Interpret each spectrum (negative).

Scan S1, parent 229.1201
[85.0299, 100] "C4H5O2-",[229.1203, 60] "C10H17N2O4- (precursor)",[128.9971, 47],[58.0300, 47] "C2H4NO-",[57.8952, 43],[51.0295, 39]
Interpretation: Tentative composition C10H17N2O4-. Estimated probability 0.55. tR 3392 s. Energy setting: 37.

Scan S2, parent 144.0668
[58.0298, 100] "C2H4NO- loss of C4H6O2",[102.0566, 49] "C4H8NO2- loss of C2H2O",[135.9405, 23],[79.0982, 21]
Interpretation: Tentatively 4-acetamidobutanoate, CC(=O)NCCCC(=O)O (C6H11NO3, [M-H]-). Likely class: Carboxylic acids and derivatives. Estimated probability 0.51. tR 3393 s. Energy setting: 37.
Candidates for C6H11NO3 [M-H]-, with the chance of each: 0.51 4-acetamidobutanoate, CC(=O)NCCCC(=O)O; 0.07 2-acetamidobutanoic acid, CCC(NC(C)=O)C(=O)O; 0.42 not listed

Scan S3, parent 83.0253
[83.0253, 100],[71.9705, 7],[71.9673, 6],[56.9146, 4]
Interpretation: Ion formula C3H3N2O-; adduct and structure open. tR 3392 s. Energy setting: 37.

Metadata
Species: Mus musculus
Acquired on: Thermo Q Exactive Plus Orbitrap
Sample: genotype: wild type; material: primary hepatocytes; treatment: 5 mM glutamine resupply after glutamine-free medium; time: 60 min after glutamine; chromatography: Other; HILICpak VT50 2D column (150 mm x 2.0 mm, 5 µm particle size, Shodex, Japan)
Title: GLS2KO vs WT mouse hepatocytes
Repository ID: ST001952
